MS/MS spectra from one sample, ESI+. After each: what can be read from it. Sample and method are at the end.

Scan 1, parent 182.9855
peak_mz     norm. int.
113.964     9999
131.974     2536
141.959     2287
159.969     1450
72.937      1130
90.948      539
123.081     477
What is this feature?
Reads as inorganic or metal-containing ion. Eluted at 2.6 min.

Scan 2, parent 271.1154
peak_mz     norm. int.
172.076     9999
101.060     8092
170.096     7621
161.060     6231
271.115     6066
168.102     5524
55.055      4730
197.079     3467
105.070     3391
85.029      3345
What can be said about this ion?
Small ions: 105.070 C8H9+, 101.060 C5H9O2+, 85.029 C4H5O2+, 55.055 C4H7+. Eluted at 2.7 min.

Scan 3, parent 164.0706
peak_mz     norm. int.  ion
136.076     9999        C8H10NO+
164.071     3137        precursor
57.070      1889
89.060      1640
139.982     1266
137.079     983
55.055      639         C4H7+
123.081     618
141.979     478
120.081     472         C8H10N+
Identity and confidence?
Composition C9H10NO2+; not identified further. A better scan would help confirm this. Eluted at 2.7 min.
Ranked candidates for C9H11NO3 [M+H-H2O]+: Tyrosine, NC(Cc1ccc(O)cc1)C(=O)O, p=0.13; none of these, p=0.87

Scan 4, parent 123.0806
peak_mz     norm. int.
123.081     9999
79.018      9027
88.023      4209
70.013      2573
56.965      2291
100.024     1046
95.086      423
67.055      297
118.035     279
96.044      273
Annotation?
Likely formula C8H10O ([M+H]+, ion C8H11O+). Eluted at 2.7 min.

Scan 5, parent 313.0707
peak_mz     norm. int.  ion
313.070     9999        precursor
243.065     6127        C14H11O4+
137.024     3989        C7H5O3+
225.054     1205        C14H9O3+
271.060     1006        C15H11O5+
244.068     693
197.060     653         C13H9O2+
163.039     543         C9H7O3+
86.096      410
215.070     331         C13H11O3+
Which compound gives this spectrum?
Likely formula C17H12O6 ([M+H]+, ion C17H13O6+). Eluted at 2.7 min.
Ranked candidates for C17H12O6 [M+H]+: 7,7'-dihydroxy-4,4'-spirobi[3H-chromene]-2,2'-dione, O=C1CC2(CC(=O)Oc3cc(O)ccc32)c2ccc(O)cc2O1, p=0.12; Antibiotic BE 23372M, O=C1OC(c2ccc(O)c(O)c2)=CC1=Cc1cc(O)cc(O)c1, p=0.03; none of these, p=0.85

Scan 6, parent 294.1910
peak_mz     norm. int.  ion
195.092     9999
101.060     8521        C5H9O2+
152.107     8253        C9H14NO+
80.050      8133        C5H6N+
276.123     7108
123.044     6519        C7H7O2+
149.060     5695        C9H9O2+
86.060      5572        C4H8NO+
294.190     5428        precursor
181.050     5340
Which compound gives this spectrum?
Tentative composition C13H28NO6+. This ion alone may not settle the call. Eluted at 2.8 min.

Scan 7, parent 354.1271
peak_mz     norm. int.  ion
354.127     9999        precursor
226.032     2998        C13H8NOS+
126.091     1816        C7H12NO+
291.170     1799
89.060      1683
180.066     1148
196.097     1039
112.076     1011        C6H10NO+
312.117     999         C17H18N3OS+
269.074     946         C15H13N2OS+
Which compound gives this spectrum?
Likely formula C19H19N3O2S ([M+H]+, ion C19H20N3O2S+). A better scan would help confirm this. Eluted at 2.9 min.
Ranked candidates for C19H19N3O2S [M+H]+: O=C(O)CN1CCN(C2=Nc3ccccc3Sc3ccccc32)CC1 (in silico), p=0.18; none of these, p=0.82

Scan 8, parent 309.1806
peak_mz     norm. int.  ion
126.091     9999        C7H12NO+
291.170     6147        C16H23N2O3+
83.086      3779        C6H11+
166.086     3554        C9H12NO2+
150.091     1941        C9H12NO+
55.055      1665        C4H7+
168.102     1305        C9H14NO2+
292.173     1152
127.095     901
309.181     871         precursor
Annotation?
Tentative composition C16H25N2O4+. A better scan would help confirm this. Eluted at 3.1 min.

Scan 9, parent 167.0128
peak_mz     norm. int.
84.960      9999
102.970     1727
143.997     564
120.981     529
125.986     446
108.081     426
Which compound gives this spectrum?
Reads as inorganic or metal-containing ion. Eluted at 3.3 min.

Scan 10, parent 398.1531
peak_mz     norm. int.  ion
253.079     9999        C15H13N2S+
182.081     2863        C9H12NO3+
398.153     2690        precursor
164.071     2469        C9H10NO2+
221.107     2311        C15H13N2+
279.095     1710        C17H15N2S+
210.113     1495        C11H16NO3+
254.083     1463
172.097     928         C8H14NO3+
210.037     630         C13H8NS+
Identity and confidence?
Tentatively O=C(O)COCCN1CCN(C2=Nc3ccccc3Sc3ccccc32)CC1 (C21H23N3O3S, [M+H]+). Likely class: Benzothiazepines. Eluted at 3.4 min.
Ranked candidates for C21H23N3O3S [M+H]+: O=C(O)COCCN1CCN(C2=Nc3ccccc3Sc3ccccc32)CC1, p=0.70; none of these, p=0.30

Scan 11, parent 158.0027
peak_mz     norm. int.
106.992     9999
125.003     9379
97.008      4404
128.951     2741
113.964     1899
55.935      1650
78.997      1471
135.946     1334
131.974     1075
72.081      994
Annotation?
Unassigned. Eluted at 3.4 min.

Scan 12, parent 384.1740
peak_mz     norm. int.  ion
253.079     9999        C15H13N2S+
384.174     3969        precursor
59.050      2668        C3H7O+
126.091     2364        C7H12NO+
180.066     1774
260.128     1742
254.083     1592
226.107     1401
137.060     1206        C8H9O2+
221.107     1080        C15H13N2+
Which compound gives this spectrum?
Likely Quetiapine, OCCOCCN1CCN(C2=Nc3ccccc3Sc3ccccc32)CC1 (C21H25N3O2S, [M+H]+). Eluted at 3.4 min.
Ranked candidates for C21H25N3O2S [M+H]+: Quetiapine, OCCOCCN1CCN(C2=Nc3ccccc3Sc3ccccc32)CC1, p=0.78; COCCOCN1CCN(C2=Nc3ccccc3Sc3ccccc32)CC1 (in silico), p=0.03; none of these, p=0.19

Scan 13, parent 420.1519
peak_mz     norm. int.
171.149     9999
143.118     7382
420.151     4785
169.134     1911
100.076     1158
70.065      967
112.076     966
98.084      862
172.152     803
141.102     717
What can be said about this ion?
Formula candidates: C19H26N5O2S2+ (score 0.10, explains 80%). Small ions: 171.149 C9H19N2O+, 169.134 C9H17N2O+, 143.118 C7H15N2O+, 141.102 C7H13N2O+, 112.076 C6H10NO+, 100.076 C5H10NO+, 70.065 C4H8N+. Eluted at 3.4 min.

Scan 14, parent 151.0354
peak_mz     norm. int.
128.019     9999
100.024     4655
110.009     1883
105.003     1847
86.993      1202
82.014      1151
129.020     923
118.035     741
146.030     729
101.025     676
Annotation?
Probably not a sample metabolite as such: magnesium adduct ion, MgC5H7N2O2+. Eluted at 3.5 min.

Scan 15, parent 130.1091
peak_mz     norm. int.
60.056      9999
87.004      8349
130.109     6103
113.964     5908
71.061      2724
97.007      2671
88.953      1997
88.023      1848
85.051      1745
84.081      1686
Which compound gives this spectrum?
Likely formula C4H11N5 ([M+H]+, ion C4H12N5+). Eluted at 3.5 min.

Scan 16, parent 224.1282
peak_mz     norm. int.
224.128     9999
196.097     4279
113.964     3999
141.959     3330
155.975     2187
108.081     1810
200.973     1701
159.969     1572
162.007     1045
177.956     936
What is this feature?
Tentative composition C12H18NO3+. Eluted at 3.5 min.

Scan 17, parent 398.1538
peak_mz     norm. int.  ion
253.079     9999        C15H13N2S+
398.153     3564        precursor
279.094     1567        C17H15N2S+
254.082     1532
188.071     1527        C11H10NO2+
221.107     1448        C15H13N2+
172.097     840         C8H14NO3+
180.065     787         C9H10NO3+
205.097     729         C11H13N2O2+
137.060     626         C8H9O2+
Which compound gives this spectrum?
Tentative composition C21H24N3O3S+. Eluted at 3.6 min.
Ranked candidates for C21H23N3O3S [M+H]+: O=C(O)COCCN1CCN(C2=Nc3ccccc3Sc3ccccc32)CC1, p=0.21; O=COCOCCN1CCN(C2=Nc3ccccc3Sc3ccccc32)CC1, p=0.05; none of these, p=0.74

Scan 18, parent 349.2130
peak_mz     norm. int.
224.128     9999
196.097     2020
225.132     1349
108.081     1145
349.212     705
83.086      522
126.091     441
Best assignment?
Formula candidates: C19H29N2O4+ (score 0.28, explains 84%). Small ions: 108.081 C7H10N+, 83.086 C6H11+. Eluted at 3.6 min.

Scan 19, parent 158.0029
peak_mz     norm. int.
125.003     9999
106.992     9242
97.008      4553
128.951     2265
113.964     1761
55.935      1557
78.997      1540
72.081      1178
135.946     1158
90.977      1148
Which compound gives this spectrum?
No annotation. Eluted at 3.6 min.

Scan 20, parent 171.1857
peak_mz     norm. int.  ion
100.112     9999        C6H14N+
142.147     2966
171.186     1016        precursor
89.071      964
150.014     947
148.977     933
113.107     920         C6H13N2+
128.144     815         C8H18N+
88.953      756
130.967     751
Which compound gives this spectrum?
Likely formula C10H22N2 ([M+H]+, ion C10H23N2+). Eluted at 3.6 min.
Ranked candidates for C10H22N2 [M+H]+: N,N,N',N'-tetraethylethene-1,2-diamine, CCN(C=CN(CC)CC)CC, p=0.17; none of these, p=0.83

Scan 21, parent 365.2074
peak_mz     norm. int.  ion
166.086     9999        C9H12NO2+
148.076     4990        C9H10NO+
273.160     2210        C16H21N2O2+
231.149     1688        C14H19N2O+
291.170     1587        C16H23N2O3+
138.092     1359        C8H12NO+
194.081     1102        C10H12NO3+
240.123     997         C12H18NO4+
167.089     953
136.076     923         C8H10NO+
Best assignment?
Tentative composition C19H29N2O5+. Eluted at 3.6 min.

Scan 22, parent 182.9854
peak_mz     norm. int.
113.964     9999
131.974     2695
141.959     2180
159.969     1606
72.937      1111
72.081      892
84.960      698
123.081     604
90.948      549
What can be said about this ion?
Reads as inorganic or metal-containing ion. Eluted at 3.6 min.

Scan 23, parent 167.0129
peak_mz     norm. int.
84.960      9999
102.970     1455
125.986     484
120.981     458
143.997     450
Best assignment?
Reads as inorganic or metal-containing ion. Eluted at 3.7 min.

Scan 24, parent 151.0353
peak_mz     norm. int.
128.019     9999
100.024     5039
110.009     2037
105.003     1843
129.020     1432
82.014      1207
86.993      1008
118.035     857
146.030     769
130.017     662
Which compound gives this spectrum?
Probably not a sample metabolite as such: magnesium adduct ion, MgC5H7N2O2+. Eluted at 3.7 min.

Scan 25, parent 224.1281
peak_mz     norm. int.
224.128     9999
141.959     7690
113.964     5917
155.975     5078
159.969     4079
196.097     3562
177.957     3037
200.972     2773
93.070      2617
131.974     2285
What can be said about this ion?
Tentative composition C12H18NO3+. This spectrum alone may not be enough to confirm it. Much of the strong signal is not assigned to this ion. Eluted at 3.7 min.

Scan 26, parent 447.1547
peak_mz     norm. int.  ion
180.102     9999        C10H14NO2+
163.039     8720        C9H7O3+
81.034      7167        C5H5O+
285.123     3071        C16H17N2O3+
268.097     2878        C16H14NO3+
130.065     2614        C9H8N+
168.102     2031        C9H14NO2+
305.185     1797
430.269     1673
287.176     1470
What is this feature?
Tentative composition C25H23N2O6+. Eluted at 3.7 min.

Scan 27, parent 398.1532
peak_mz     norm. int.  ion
253.079     9999        C15H13N2S+
398.153     5439        precursor
254.083     2301
279.095     2038        C17H15N2S+
221.107     1833        C15H13N2+
226.107     1401
172.096     1161        C8H14NO3+
71.086      1092        C5H11+
129.055     1020        C6H9O3+
208.097     1001        C11H14NO3+
Best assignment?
Tentatively O=C(O)COCCN1CCN(C2=Nc3ccccc3Sc3ccccc32)CC1 (C21H23N3O3S, [M+H]+). Eluted at 3.7 min.
Ranked candidates for C21H23N3O3S [M+H]+: O=C(O)COCCN1CCN(C2=Nc3ccccc3Sc3ccccc32)CC1, p=0.65; O=COCOCCN1CCN(C2=Nc3ccccc3Sc3ccccc32)CC1, p=0.06; none of these, p=0.29

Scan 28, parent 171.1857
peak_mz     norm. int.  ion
100.112     9999        C6H14N+
142.147     3479
109.101     1650
89.071      1157
171.186     1149        precursor
150.014     1096
148.977     939
128.144     887         C8H18N+
88.953      857
113.107     855         C6H13N2+
Annotation?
Likely formula C10H22N2 ([M+H]+, ion C10H23N2+). Eluted at 3.8 min.

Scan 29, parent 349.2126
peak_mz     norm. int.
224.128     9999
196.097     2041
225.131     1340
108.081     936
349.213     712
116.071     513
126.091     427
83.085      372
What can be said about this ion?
Formula candidates: C19H29N2O4+ (score 0.36, explains 84%). Small ions: 116.071 C5H10NO2+, 108.081 C7H10N+. Eluted at 3.8 min.

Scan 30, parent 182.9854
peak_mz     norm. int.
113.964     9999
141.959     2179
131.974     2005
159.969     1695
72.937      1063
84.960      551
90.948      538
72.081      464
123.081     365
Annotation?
Reads as inorganic or metal-containing ion. Eluted at 3.8 min.

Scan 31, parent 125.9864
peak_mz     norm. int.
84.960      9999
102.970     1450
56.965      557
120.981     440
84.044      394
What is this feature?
Probably not a sample metabolite as such: calcium adduct ion, CaC3H4NO2+. Eluted at 3.9 min.

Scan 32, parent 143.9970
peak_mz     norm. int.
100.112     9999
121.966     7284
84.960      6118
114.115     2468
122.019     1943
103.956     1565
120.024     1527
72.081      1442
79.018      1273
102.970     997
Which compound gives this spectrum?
Small ions: 79.018 C5H3O+. Eluted at 3.9 min.

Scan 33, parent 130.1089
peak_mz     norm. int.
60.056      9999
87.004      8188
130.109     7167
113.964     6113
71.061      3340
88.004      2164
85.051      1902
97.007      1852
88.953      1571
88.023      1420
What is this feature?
Likely formula C4H11N5 ([M+H]+, ion C4H12N5+). Eluted at 4.0 min.

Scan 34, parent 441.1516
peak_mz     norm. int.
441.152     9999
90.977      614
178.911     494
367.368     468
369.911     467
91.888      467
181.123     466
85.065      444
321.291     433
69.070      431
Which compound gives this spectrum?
Tentative composition C22H26NaO8+. A better scan would help confirm this. Eluted at 4.0 min.

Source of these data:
Sample origin: Homo sapiens
MS platform: Q Exactive
Method: positive mode, Q Exactive
Material: stool
Clinical group: schizophrenia
Project: Schizophrenia and aging study
